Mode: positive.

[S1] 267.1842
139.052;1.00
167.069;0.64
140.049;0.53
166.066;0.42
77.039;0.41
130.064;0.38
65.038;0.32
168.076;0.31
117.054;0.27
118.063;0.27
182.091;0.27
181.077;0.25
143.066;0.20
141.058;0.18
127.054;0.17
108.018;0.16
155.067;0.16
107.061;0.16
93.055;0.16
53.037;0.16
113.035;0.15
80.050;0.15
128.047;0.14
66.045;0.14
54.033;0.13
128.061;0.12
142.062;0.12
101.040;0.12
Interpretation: Best ion formula, uncertain: C18H23N2+. Much of the strong signal is not assigned to this ion. Observed at 1.8 min.

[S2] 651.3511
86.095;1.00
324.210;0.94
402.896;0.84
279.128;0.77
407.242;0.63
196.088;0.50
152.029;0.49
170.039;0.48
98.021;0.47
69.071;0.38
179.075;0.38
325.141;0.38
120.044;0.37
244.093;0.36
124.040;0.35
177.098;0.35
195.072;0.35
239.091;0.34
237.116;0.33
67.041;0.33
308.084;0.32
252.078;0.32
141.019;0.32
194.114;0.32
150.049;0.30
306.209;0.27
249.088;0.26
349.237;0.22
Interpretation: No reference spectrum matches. No confident formula. By mass alone: 86.095 C5H12N+, 69.071 C5H9+. Observed at 1.8 min.

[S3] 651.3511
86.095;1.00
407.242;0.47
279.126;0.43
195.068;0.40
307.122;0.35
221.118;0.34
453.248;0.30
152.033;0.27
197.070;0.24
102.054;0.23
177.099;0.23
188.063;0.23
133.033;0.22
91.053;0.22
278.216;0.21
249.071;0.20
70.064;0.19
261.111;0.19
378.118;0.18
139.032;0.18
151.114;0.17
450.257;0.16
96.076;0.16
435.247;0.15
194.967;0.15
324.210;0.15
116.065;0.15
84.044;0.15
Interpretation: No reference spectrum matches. No confident formula. By mass alone: 102.054 C4H8NO2+, 86.095 C5H12N+, 70.064 C4H8N+. Observed at 1.9 min.

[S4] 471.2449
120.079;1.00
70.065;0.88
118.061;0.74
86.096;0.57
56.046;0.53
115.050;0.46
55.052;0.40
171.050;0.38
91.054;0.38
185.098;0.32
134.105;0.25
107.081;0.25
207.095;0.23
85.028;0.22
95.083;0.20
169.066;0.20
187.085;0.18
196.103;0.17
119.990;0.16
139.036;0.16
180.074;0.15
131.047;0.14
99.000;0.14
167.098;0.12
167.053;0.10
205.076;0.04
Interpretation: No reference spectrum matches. No confident formula. By mass alone: 86.096 C5H12N+, 70.065 C4H8N+. Observed at 1.9 min.

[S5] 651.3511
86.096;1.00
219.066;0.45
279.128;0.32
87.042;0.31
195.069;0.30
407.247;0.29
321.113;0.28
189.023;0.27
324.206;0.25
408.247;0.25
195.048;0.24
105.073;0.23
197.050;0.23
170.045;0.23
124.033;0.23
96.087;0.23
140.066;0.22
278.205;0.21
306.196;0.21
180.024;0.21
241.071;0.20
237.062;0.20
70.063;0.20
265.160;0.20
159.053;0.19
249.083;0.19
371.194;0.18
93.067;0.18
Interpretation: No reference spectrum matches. No confident formula. By mass alone: 86.096 C5H12N+. Observed at 1.9 min.

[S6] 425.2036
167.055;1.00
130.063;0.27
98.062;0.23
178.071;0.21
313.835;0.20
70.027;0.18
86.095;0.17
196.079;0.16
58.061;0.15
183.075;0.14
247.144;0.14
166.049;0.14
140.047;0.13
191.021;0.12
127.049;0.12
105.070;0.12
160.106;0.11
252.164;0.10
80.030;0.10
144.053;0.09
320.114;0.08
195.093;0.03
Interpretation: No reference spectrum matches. No confident formula. By mass alone: 160.106 C6H14N3O2+, 105.070 C8H9+, 86.095 C5H12N+, 70.027 C3H4NO+. Observed at 1.9 min.

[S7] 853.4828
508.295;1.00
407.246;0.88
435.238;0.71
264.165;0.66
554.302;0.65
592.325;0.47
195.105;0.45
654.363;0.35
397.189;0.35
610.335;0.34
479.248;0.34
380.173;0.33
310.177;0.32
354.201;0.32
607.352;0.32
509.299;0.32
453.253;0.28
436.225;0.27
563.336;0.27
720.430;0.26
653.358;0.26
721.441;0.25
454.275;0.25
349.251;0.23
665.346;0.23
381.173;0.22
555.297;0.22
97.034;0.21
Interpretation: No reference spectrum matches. No confident formula. Mass differences fit C5H8O4 to 721.441. Observed at 1.9 min.

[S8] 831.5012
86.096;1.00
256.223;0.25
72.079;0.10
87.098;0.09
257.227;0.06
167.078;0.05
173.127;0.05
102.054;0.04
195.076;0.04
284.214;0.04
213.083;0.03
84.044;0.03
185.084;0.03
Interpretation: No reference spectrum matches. No confident formula. By mass alone: 86.096 C5H12N+, 72.079 C4H10N+. Observed at 1.9 min.

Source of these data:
Organism: Antarctic bacteria
Instrument: Agilent QTOF
Run details: treatment: lipopolysaccharide (LPS); medium: IMA
Dataset: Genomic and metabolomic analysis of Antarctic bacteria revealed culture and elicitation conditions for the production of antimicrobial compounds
Keywords: Metabolome, Antarctic, Bacteria
